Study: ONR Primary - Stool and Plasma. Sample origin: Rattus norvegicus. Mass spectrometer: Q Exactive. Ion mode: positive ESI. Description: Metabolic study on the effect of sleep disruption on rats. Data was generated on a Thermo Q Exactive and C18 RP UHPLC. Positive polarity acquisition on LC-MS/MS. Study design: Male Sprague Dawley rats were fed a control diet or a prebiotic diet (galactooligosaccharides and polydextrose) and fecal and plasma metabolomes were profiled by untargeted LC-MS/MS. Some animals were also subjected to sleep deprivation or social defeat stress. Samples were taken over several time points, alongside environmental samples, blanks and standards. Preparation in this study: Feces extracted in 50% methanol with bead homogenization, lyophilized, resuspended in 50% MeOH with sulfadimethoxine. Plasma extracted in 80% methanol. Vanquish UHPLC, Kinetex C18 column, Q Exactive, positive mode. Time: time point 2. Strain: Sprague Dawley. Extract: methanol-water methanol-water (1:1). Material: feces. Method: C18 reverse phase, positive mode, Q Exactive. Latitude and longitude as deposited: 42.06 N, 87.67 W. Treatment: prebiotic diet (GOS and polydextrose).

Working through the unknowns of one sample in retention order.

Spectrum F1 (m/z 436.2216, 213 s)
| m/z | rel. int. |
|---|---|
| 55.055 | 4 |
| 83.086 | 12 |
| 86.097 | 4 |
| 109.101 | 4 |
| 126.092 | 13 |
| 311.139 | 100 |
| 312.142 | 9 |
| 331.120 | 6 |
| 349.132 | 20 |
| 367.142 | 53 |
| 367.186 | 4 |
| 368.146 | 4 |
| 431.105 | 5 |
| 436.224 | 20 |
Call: Small ions: 126.092 C7H12NO+, 83.086 C6H11+.

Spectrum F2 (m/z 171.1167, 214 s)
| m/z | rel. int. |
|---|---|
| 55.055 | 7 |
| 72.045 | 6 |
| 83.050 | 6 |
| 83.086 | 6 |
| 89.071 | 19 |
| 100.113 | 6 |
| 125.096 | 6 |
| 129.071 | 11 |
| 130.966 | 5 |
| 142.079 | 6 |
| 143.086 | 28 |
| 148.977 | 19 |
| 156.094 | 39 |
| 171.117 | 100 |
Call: Composition C13H15+; not identified further. This scan alone may not settle the call.
Peak assignments: 55.055 C4H7+; 83.086 C6H11+ (loss of C7H4); 129.071 C10H9+ (loss of C3H6); 142.079 C11H10+•; 143.086 C11H11+ (loss of C2H4); 156.094 C12H12+•; 171.117 C13H15+ precursor

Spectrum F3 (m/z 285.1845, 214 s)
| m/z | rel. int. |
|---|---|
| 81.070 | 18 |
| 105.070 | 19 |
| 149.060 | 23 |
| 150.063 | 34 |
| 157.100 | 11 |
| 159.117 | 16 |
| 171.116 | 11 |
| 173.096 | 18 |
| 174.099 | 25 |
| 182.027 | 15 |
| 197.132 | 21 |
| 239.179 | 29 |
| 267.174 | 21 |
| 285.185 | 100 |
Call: Composition C19H25O2+; not identified further.
Peak assignments: 81.070 C6H9+; 105.070 C8H9+; 149.060 C9H9O2+; 157.100 C12H13+; 159.117 C12H15+; 173.096 C12H13O+; 197.132 C15H17+ (loss of C4H8O2); 239.179 C18H23+ (loss of CH2O2); 267.174 C19H23O+ (loss of H2O); 285.185 C19H25O2+ precursor

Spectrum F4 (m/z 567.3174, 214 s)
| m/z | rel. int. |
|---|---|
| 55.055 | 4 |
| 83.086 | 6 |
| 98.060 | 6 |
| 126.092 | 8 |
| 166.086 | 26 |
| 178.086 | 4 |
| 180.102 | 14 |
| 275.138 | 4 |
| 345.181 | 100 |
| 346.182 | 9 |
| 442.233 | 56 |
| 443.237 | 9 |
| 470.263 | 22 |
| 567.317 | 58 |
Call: Small ions: 126.092 C7H12NO+, 98.060 C5H8NO+, 83.086 C6H11+.

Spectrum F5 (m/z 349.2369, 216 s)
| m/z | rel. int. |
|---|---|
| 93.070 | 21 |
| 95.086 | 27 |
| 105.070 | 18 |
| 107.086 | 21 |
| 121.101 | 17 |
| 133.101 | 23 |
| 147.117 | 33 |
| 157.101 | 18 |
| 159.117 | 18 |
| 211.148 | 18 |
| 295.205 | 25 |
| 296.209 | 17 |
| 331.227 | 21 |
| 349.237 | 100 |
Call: [M+H]+ of C21H32O4; a weak lead is Alfadolone, CC12CC(=O)C3C(CCC4CC(O)CCC43C)C1CCC2C(=O)CO or something close to it. Class: Steroids and steroid derivatives.
Candidates for C21H32O4 [M+H]+, with the chance of each: 0.32 Alfadolone, CC12CC(=O)C3C(CCC4CC(O)CCC43C)C1CCC2C(=O)CO; 0.07 CC1(O)CCC2C(CCC3C2C(=O)CC2(C)C(C(=O)CO)CCC32)C1; 0.07 CC12CC(=O)C3C(CCC4CC(O)CCC43C)C1CCC2CC(=O)O; 0.05 CC(=O)C1CCC2C3CCC4CC(O)C(O)CC4(C)C3C(=O)CC12C; 0.49 not listed
Peak assignments: 93.070 C7H9+; 95.086 C7H11+; 105.070 C8H9+; 107.086 C8H11+; 121.101 C9H13+; 133.101 C10H13+; 147.117 C11H15+; 157.101 C12H13+; 159.117 C12H15+; 331.227 C21H31O3+ (loss of H2O); 349.237 C21H33O4+ precursor

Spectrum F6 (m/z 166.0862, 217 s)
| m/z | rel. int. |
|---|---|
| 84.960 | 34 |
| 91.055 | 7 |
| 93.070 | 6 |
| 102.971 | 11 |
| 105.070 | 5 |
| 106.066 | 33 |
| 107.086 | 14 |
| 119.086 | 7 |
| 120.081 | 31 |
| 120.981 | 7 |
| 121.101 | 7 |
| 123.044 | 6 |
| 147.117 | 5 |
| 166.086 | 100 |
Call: Ion C9H12NO2+, likely [M+H]+ of C9H11NO2; structure open.
Candidates for C9H11NO2 [M+H]+, with the chance of each: 0.17 3-(4-Aminophenyl)propionic acid, Nc1ccc(CCC(=O)O)cc1; 0.83 not listed
Peak assignments: 91.055 C7H7+ (loss of C2H5NO2); 93.070 C7H9+ (loss of C2H3NO2); 105.070 C8H9+ (loss of CH3NO2); 106.066 C7H8N+ (loss of C2H4O2); 107.086 C8H11+ (loss of CHNO2); 120.081 C8H10N+ (loss of CH2O2); 123.044 C7H7O2+ (loss of C2H5N); 166.086 C9H12NO2+ precursor

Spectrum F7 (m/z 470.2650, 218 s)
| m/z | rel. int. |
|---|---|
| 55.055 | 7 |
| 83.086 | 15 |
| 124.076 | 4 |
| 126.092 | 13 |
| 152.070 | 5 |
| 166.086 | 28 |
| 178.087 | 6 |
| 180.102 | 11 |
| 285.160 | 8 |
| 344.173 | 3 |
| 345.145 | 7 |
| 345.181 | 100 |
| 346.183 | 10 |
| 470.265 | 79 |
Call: Best ion formula, uncertain: C26H36N3O5+. Possibly formed in the source.
Peak assignments: 55.055 C4H7+; 83.086 C6H11+; 124.076 C7H10NO+; 126.092 C7H12NO+; 152.070 C8H10NO2+; 166.086 C9H12NO2+; 178.087 C10H12NO2+; 180.102 C10H14NO2+; 285.160 C17H21N2O2+; 345.145 C18H21N2O5+; 345.181 C19H25N2O4+; 470.265 C26H36N3O5+ precursor

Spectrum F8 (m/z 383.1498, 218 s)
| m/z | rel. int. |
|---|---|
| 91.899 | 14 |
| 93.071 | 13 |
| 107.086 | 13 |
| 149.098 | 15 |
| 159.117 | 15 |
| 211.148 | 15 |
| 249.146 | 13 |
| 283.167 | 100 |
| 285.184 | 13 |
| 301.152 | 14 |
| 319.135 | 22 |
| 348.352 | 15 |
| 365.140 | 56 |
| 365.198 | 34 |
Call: Best ion formula, uncertain: C17H28NaO6S+. This ion alone may not settle the call.
Peak assignments: 93.071 C7H9+; 107.086 C8H11+; 159.117 C12H15+; 211.148 C16H19+; 249.146 C13H22NaO3+; 319.135 C16H24NaO3S+ (loss of CH2O2 + H2O); 365.140 C17H26NaO5S+ (loss of H2O)

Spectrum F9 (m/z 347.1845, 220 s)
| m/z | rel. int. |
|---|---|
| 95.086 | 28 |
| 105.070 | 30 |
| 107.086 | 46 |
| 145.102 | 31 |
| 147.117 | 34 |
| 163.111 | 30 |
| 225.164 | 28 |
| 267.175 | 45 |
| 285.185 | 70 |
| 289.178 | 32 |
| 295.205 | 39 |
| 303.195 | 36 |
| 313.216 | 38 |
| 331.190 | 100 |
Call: Composition C20H27O5+; not identified further.
Peak assignments: 95.086 C7H11+; 105.070 C8H9+; 107.086 C8H11+; 145.102 C11H13+; 147.117 C11H15+; 163.111 C11H15O+; 225.164 C17H21+; 267.175 C19H23O+ (loss of CH4O4); 285.185 C19H25O2+ (loss of CH2O3); 303.195 C19H27O3+ (loss of CO2)

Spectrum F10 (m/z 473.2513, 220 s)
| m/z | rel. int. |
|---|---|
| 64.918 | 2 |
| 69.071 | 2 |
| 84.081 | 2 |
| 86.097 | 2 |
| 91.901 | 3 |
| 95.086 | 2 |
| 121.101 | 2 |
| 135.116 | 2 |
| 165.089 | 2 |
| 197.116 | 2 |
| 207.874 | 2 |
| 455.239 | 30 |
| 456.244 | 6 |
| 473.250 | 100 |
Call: Best ion formula, uncertain: C25H38NaO7+. This scan alone may not settle the call.

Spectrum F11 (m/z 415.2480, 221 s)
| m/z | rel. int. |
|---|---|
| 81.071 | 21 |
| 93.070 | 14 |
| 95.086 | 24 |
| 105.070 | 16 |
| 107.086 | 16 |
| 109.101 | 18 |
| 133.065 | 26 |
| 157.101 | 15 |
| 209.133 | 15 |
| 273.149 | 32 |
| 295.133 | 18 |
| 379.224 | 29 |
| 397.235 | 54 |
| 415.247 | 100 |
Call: Small ions: 157.101 C12H13+, 109.101 C8H13+, 107.086 C8H11+, 105.070 C8H9+, 95.086 C7H11+, 93.070 C7H9+.

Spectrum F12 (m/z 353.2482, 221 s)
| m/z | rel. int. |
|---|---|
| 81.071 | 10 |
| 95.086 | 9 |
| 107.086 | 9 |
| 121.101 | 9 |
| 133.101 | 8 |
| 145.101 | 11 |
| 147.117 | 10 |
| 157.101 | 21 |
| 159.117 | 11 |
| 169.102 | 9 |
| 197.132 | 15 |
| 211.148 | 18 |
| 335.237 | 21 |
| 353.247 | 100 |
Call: Small ions: 169.102 C13H13+, 159.117 C12H15+, 157.101 C12H13+, 147.117 C11H15+, 145.101 C11H13+, 133.101 C10H13+, 121.101 C9H13+, 107.086 C8H11+, 95.086 C7H11+.

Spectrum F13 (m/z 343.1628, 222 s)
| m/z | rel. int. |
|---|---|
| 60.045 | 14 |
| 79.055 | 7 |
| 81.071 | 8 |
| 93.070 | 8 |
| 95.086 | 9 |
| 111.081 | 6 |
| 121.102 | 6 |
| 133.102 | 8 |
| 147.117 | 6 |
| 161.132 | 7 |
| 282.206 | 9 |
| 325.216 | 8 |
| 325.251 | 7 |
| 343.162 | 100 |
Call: Ion C17H24N2NaO4+, likely [M+Na]+ of C17H24N2O4; structure open. This ion alone may not settle the call.
Peak assignments: 60.045 C2H6NO+; 79.055 C6H7+; 81.071 C6H9+; 93.070 C7H9+; 95.086 C7H11+; 111.081 C7H11O+; 121.102 C9H13+; 133.102 C10H13+; 147.117 C11H15+; 161.132 C12H17+; 343.162 C17H24N2NaO4+ precursor

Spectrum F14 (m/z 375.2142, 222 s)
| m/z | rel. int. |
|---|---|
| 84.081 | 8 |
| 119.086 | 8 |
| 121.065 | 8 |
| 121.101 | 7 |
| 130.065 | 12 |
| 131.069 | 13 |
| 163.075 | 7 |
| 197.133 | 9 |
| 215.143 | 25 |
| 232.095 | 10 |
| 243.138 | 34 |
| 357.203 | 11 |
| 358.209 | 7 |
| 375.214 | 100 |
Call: Small ions: 130.065 C9H8N+, 121.101 C9H13+, 121.065 C8H9O+, 119.086 C9H11+, 84.081 C5H10N+.

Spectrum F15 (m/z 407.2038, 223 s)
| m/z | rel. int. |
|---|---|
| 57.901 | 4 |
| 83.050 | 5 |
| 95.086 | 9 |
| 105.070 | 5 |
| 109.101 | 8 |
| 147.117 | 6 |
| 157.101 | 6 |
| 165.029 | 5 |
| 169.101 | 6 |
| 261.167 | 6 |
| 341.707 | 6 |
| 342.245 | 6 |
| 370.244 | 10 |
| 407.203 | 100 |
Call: Best ion formula, uncertain: C20H32NaO7+. This scan alone may not settle the call.
Peak assignments: 83.050 C5H7O+; 95.086 C7H11+; 105.070 C8H9+; 109.101 C8H13+; 147.117 C11H15+; 157.101 C12H13+; 169.101 C13H13+; 407.203 C20H32NaO7+ precursor

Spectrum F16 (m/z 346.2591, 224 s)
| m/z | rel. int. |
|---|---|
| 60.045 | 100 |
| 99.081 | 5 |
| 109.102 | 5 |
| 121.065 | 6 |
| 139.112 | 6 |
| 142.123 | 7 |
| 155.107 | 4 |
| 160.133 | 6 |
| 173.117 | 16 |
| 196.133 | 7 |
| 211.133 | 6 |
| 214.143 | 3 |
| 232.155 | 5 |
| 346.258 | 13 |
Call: Small ions: 173.117 C9H17O3+, 160.133 C8H18NO2+, 142.123 C8H16NO+, 139.112 C9H15O+, 121.065 C8H9O+.

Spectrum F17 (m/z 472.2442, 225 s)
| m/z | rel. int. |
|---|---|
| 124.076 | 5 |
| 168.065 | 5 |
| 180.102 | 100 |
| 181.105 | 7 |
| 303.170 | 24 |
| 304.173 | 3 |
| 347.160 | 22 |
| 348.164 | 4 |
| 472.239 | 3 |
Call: Candidate ion formulas, none certain: C25H34N3O6+, score 0.50. Small ions: 124.076 C7H10NO+.

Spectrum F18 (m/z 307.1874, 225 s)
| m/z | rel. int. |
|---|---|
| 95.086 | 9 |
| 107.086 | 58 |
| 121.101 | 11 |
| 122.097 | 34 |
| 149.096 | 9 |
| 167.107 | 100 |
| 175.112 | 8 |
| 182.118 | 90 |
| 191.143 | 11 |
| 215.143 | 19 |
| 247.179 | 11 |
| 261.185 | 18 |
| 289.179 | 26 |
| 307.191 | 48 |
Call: Best ion formula, uncertain: C18H27O4+.
Peak assignments: 95.086 C7H11+; 107.086 C8H11+; 121.101 C9H13+; 149.096 C10H13O+; 167.107 C10H15O2+; 175.112 C12H15O+; 191.143 C13H19O+; 215.143 C15H19O+ (loss of C3H8O3); 261.185 C17H25O2+ (loss of CH2O2); 307.191 C18H27O4+ precursor

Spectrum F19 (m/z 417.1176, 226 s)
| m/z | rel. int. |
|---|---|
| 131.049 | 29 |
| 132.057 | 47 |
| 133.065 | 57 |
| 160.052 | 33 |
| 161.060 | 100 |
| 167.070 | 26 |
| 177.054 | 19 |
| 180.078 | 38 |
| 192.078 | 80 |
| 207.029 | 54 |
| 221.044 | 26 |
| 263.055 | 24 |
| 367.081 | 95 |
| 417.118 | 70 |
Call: [M+H]+ of C21H20O9; a weak lead is Cleomiscosin C, COc1cc(C2Oc3c(OC)cc4ccc(=O)oc4c3OC2CO)cc(OC)c1O or something close to it. Class: Coumarinolignans.
Candidates for C21H20O9 [M+H]+, with the chance of each: 0.23 Cleomiscosin C, COc1cc(C2Oc3c(OC)cc4ccc(=O)oc4c3OC2CO)cc(OC)c1O; 0.10 Clemiscosin D, COc1cc(C2Oc3c(c(OC)cc4ccc(=O)oc34)OC2CO)cc(OC)c1O; 0.04 Aleuritin, COc1cc(C2Oc3c(OC)cc4oc(=O)ccc4c3OC2CO)cc(OC)c1O; 0.63 not listed
Peak assignments: 131.049 C9H7O+; 132.057 C9H8O+•; 133.065 C9H9O+; 160.052 C10H8O2+•; 161.060 C10H9O2+; 167.070 C9H11O3+; 177.054 C10H9O3+; 180.078 C10H12O3+•; 192.078 C11H12O3+•; 207.029 C10H7O5+; 263.055 C13H11O6+; 367.081 C20H15O7+ (loss of CH6O2); 417.118 C21H21O9+ precursor

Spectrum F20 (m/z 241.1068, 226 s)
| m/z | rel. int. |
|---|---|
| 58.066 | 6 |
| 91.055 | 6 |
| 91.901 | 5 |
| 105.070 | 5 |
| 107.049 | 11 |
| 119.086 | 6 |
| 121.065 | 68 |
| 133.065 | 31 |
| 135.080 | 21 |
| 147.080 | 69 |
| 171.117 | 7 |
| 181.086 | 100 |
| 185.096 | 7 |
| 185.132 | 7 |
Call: Ion C12H17O5+, likely [M+H]+ of C12H16O5; structure open.
Peak assignments: 91.055 C7H7+; 105.070 C8H9+; 107.049 C7H7O+; 119.086 C9H11+; 121.065 C8H9O+; 133.065 C9H9O+; 135.080 C9H11O+; 147.080 C10H11O+ (loss of C2H6O4); 181.086 C10H13O3+ (loss of C2H4O2)

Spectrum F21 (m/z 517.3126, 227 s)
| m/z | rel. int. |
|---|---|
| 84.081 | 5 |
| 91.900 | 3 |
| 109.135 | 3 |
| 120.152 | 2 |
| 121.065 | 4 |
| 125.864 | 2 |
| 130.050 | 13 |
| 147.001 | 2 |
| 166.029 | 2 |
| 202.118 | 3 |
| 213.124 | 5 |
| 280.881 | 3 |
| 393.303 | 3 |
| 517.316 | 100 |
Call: Small ions: 130.050 C5H8NO3+, 121.065 C8H9O+, 84.081 C5H10N+.

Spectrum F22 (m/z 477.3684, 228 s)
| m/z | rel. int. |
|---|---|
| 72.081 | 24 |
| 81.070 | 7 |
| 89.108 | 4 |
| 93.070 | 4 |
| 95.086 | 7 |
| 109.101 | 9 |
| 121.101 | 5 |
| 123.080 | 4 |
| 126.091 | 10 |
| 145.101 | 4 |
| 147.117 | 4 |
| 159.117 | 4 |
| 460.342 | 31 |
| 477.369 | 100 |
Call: Ion C28H49N2O4+, likely [M+H]+ of C28H48N2O4; structure open. Class: Steroids and steroid derivatives.
Candidates for C28H48N2O4 [M+H]+, with the chance of each: 0.08 CC(C=CC(=O)NCCCCN)C1CCC2C3C(O)C(O)C4CC(O)CCC4(C)C3CCC12C (in silico); 0.04 CC(=CCC(=O)NCCCCN)C1CCC2C3C(O)CC4CC(O)CCC4(C)C3CC(O)C12C (in silico); 0.88 not listed
Peak assignments: 72.081 C4H10N+; 81.070 C6H9+; 89.108 C4H13N2+; 93.070 C7H9+; 95.086 C7H11+; 109.101 C8H13+; 121.101 C9H13+; 123.080 C8H11O+; 126.091 C7H12NO+; 145.101 C11H13+; 147.117 C11H15+; 159.117 C12H15+; 460.342 C28H46NO4+ (loss of NH3); 477.369 C28H49N2O4+ precursor

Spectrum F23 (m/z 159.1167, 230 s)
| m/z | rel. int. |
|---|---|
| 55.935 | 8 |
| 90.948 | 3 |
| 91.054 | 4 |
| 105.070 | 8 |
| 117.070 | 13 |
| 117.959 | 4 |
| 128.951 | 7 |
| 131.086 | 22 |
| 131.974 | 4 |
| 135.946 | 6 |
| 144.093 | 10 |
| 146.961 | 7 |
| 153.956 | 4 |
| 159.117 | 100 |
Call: Composition C12H15+; not identified further. This scan alone may not settle the call.
Peak assignments: 91.054 C7H7+ (loss of C5H8); 105.070 C8H9+ (loss of C4H6); 117.070 C9H9+ (loss of C3H6); 131.086 C10H11+ (loss of C2H4); 144.093 C11H12+•; 159.117 C12H15+ precursor

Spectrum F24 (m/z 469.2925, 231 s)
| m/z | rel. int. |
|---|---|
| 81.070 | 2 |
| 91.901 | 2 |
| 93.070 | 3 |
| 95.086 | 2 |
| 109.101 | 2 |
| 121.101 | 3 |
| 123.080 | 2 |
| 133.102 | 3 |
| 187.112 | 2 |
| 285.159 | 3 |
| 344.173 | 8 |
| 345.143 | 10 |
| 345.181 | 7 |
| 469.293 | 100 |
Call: Composition C27H42NaO5+; not identified further. This ion alone may not settle the call.

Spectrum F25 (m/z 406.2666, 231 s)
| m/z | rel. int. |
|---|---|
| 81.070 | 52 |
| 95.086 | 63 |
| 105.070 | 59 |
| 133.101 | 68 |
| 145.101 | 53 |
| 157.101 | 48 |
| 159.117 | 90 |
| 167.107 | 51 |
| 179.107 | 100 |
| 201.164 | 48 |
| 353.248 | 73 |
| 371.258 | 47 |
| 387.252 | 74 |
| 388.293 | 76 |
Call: Small ions: 167.107 C10H15O2+, 159.117 C12H15+, 157.101 C12H13+, 145.101 C11H13+, 133.101 C10H13+, 105.070 C8H9+, 95.086 C7H11+, 81.070 C6H9+.

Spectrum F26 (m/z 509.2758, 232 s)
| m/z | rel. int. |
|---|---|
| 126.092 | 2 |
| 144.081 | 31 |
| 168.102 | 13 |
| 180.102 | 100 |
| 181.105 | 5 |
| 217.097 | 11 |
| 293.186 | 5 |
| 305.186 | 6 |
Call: Best ion formula, uncertain: C28H37N4O5+. This ion alone may not settle the call.
Peak assignments: 144.081 C10H10N+; 168.102 C9H14NO2+; 180.102 C10H14NO2+; 217.097 C12H13N2O2+; 293.186 C16H25N2O3+; 305.186 C17H25N2O3+

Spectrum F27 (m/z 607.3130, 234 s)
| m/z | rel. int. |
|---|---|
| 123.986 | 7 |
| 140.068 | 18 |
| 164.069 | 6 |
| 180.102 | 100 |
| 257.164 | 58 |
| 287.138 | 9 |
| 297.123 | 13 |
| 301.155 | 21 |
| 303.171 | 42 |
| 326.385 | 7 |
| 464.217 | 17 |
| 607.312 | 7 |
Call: Best ion formula, uncertain: C33H43N4O7+.
Peak assignments: 180.102 C10H14NO2+; 257.164 C16H21N2O+; 297.123 C17H17N2O3+; 301.155 C17H21N2O3+; 303.171 C17H23N2O3+; 464.217 C26H30N3O5+; 607.312 C33H43N4O7+ precursor

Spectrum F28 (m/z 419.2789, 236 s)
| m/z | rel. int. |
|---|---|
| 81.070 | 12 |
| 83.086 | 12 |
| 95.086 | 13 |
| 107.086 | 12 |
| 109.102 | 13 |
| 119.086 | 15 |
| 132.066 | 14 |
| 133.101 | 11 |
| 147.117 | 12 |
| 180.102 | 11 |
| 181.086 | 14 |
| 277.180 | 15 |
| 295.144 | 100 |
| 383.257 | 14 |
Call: Best ion formula, uncertain: C25H39O5+.
Peak assignments: 81.070 C6H9+; 83.086 C6H11+; 95.086 C7H11+; 107.086 C8H11+; 109.102 C8H13+; 119.086 C9H11+; 133.101 C10H13+; 147.117 C11H15+; 181.086 C10H13O3+; 277.180 C17H25O3+

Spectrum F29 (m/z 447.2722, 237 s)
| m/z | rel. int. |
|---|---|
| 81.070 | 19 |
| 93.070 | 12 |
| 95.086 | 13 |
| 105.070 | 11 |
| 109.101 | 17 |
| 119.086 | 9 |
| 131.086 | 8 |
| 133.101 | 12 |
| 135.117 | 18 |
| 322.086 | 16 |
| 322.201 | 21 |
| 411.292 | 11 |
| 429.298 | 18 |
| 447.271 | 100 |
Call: Small ions: 135.117 C10H15+, 133.101 C10H13+, 131.086 C10H11+, 119.086 C9H11+, 109.101 C8H13+, 105.070 C8H9+, 95.086 C7H11+, 93.070 C7H9+, 81.070 C6H9+.
